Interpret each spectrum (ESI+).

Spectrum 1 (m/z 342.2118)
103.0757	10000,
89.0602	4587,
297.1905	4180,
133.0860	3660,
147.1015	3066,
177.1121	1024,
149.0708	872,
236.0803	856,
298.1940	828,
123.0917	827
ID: Tentatively COCCOCCOCCOCCOCCOCCOC=O or a related isomer (C14H28O8, [M+NH4]+). Estimated probability 0.51. tR 151 s.
Assigned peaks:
  297.1905 C13H29O7+ loss of CH3NO
  177.1121 C8H17O4+ loss of C6H15NO4
  147.1015 C7H15O3+ loss of C7H17NO5
  133.0860 C6H13O3+
  103.0757 C5H11O2+
  89.0602 C4H9O2+
Chance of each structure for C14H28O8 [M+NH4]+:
  COCCOCCOCCOCCOCCOCCOC=O (33%)
  not listed (67%)

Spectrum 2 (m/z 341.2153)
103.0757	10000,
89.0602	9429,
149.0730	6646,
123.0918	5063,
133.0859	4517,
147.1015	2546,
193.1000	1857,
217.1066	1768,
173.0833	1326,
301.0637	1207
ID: Ion C15H33O8+, likely [M+H]+ of C15H32O8; structure open. Estimated probability 0.97. tR 157 s.
Assigned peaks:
  147.1015 C7H15O3+ loss of C8H18O5
  133.0859 C6H13O3+
  103.0757 C5H11O2+
  89.0602 C4H9O2+
Chance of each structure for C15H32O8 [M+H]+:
  COCCOCCOCCOCCOCCOCCOCCO (27%)
  not listed (73%)

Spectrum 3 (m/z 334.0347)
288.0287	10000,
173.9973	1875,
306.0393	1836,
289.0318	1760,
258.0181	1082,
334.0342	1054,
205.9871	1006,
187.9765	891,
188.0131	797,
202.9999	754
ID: Likely iron adduct ion: FeC11H18O8+. Estimated probability 0.80. tR 149 s.

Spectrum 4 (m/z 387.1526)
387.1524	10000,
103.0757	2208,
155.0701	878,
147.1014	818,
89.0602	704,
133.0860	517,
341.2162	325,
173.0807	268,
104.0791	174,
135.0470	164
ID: Ion formula probably C18H24N2NaO6+. Another ion of the same compound would help confirm this. Estimated probability 0.89. tR 158 s.
Assigned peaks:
  387.1524 precursor
  147.1014 C7H15O3+
  133.0860 C6H13O3+
  103.0757 C5H11O2+
  89.0602 C4H9O2+

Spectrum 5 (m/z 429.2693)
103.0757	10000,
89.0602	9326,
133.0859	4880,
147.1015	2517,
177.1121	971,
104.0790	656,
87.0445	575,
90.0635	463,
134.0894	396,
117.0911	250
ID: [M+H]+ of C19H40O10, probably nonaethylene glycol monomethyl ether, COCCOCCOCCOCCOCCOCCOCCOCCOCCO. Likely class: Organooxygen compounds. Estimated probability 0.76. tR 153 s.
Assigned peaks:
  177.1121 C8H17O4+
  147.1015 C7H15O3+
  133.0859 C6H13O3+
  103.0757 C5H11O2+
  89.0602 C4H9O2+
  87.0445 C4H7O2+
Chance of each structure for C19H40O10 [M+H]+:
  nonaethylene glycol monomethyl ether, COCCOCCOCCOCCOCCOCCOCCOCCOCCO (76%)
  not listed (24%)

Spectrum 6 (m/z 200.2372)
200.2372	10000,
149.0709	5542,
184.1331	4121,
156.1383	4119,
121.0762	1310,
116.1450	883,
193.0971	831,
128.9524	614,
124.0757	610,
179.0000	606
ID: Ion formula probably C13H30N+. This scan alone may not settle the call. Some main peaks are unassigned, so the spectrum may be mixed. tR 152 s.

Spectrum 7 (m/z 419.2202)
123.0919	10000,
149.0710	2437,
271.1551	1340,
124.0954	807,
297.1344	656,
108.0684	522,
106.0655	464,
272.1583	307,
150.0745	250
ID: Tentatively Cc1ccc(NC(=O)NC(C)c2ccccn2)cc1NC(=O)NC(C)c1ccccn1 or a related isomer (C23H26N6O2, [M+H]+). Likely class: Benzene and substituted derivatives. Estimated probability 0.51. tR 149 s.
Assigned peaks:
  297.1344 C16H17N4O2+ loss of C7H10N2
  271.1551 C15H19N4O+ loss of C8H8N2O
  149.0710 C8H9N2O+
  123.0919 C7H11N2+
  106.0655 C7H8N+

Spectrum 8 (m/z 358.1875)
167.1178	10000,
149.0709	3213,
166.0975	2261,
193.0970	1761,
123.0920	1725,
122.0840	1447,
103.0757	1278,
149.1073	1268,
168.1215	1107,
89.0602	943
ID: Ion C18H24N5O3+, likely [M+H]+ of C18H23N5O3; structure open. Estimated probability 0.86. tR 150 s.
Assigned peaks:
  193.0970 C10H13N2O2+ loss of C8H11N3O
  167.1178 C9H15N2O+ loss of C9H9N3O2
  166.0975 C8H12N3O+ loss of C10H12N2O2
  149.1073 C9H13N2+
  149.0709 C8H9N2O+
  123.0920 C7H11N2+
  103.0757 C5H11O2+

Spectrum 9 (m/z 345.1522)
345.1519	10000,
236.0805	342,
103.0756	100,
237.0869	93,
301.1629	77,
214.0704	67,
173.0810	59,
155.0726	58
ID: Ion formula probably C14H26NaO8+. tR 150 s.

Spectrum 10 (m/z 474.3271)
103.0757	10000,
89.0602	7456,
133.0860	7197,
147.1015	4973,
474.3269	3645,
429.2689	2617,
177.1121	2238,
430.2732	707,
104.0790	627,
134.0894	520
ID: Ion C21H48NO10+, likely [M+NH4]+ of C21H44O10; structure open. Likely class: Organooxygen compounds. This scan alone may not settle the call. Estimated probability 0.91. tR 153 s.
Assigned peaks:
  474.3269 precursor
  429.2689 C19H41O10+ loss of C2H7N
  177.1121 C8H17O4+
  147.1015 C7H15O3+
  133.0860 C6H13O3+
  103.0757 C5H11O2+
  89.0602 C4H9O2+

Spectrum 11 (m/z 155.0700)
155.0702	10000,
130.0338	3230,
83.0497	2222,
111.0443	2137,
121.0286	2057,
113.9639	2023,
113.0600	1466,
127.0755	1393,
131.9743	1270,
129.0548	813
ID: The ion is C8H11O3+. Possibly formed in the source. Estimated probability 0.98. tR 152 s.
Assigned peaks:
  129.0548 C6H9O3+ loss of C2H2
  127.0755 C7H11O2+ loss of CO
  121.0286 C7H5O2+ loss of CH6O
  113.0600 C6H9O2+ loss of C2H2O
  111.0443 C6H7O2+ loss of C2H4O
  83.0497 C5H7O+ loss of C3H4O2

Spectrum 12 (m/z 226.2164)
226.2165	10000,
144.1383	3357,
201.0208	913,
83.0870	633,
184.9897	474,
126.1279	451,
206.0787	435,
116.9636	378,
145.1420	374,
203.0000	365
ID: Ion C14H28NO+, likely [M+H]+ of C14H27NO; structure open. Estimated probability 0.86. tR 150 s.
Assigned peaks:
  226.2165 precursor
  144.1383 C8H18NO+ loss of C6H10
  126.1279 C8H16N+ loss of C6H12O
  83.0870 C6H11+ loss of C8H17NO
Chance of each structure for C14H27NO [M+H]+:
  2-(dicyclohexylamino)ethanol, OCCN(C1CCCCC1)C1CCCCC1 (27%)
  N-cyclohexyloctanamide, CCCCCCCC(=O)NC1CCCCC1 (5%)
  not listed (68%)

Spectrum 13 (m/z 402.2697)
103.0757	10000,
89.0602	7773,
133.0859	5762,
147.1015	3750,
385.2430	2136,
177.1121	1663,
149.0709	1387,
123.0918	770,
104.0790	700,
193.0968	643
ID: [M+NH4]+ of C17H36O9, probably COCCOCCOCCOCCOCCOCCOCCOCCO. Likely class: Organooxygen compounds. Estimated probability 0.77. tR 150 s.
Assigned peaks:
  385.2430 C17H37O9+ loss of NH3
  177.1121 C8H17O4+
  147.1015 C7H15O3+
  133.0859 C6H13O3+
  103.0757 C5H11O2+
  89.0602 C4H9O2+
Chance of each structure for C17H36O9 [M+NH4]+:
  COCCOCCOCCOCCOCCOCCOCCOCCO (77%)
  not listed (23%)

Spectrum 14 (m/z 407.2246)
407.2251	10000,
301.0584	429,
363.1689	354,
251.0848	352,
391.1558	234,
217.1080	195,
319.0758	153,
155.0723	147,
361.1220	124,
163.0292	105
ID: Ion formula probably C17H36NaO9+. Another ion of the same compound would help confirm this. tR 151 s.

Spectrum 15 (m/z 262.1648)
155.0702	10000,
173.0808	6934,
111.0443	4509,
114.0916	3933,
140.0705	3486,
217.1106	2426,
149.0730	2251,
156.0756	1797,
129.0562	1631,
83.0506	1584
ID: Ion formula probably C12H24NO5+. This scan alone may not settle the call. Estimated probability 0.87. tR 151 s.
Assigned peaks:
  129.0562 C6H9O3+ loss of C6H15NO2
  111.0443 C6H7O2+ loss of C6H17NO3
  83.0506 C5H7O+ loss of C7H17NO4

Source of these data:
Species: Homo sapiens
MS platform: Q Exactive
Preparation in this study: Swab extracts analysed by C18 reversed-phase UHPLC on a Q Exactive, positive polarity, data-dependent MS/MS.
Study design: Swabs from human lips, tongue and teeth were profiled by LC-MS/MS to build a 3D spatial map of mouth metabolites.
Method: C18 RP-UHPLC, Q Exactive, positive mode
Material: mouth swab
Study: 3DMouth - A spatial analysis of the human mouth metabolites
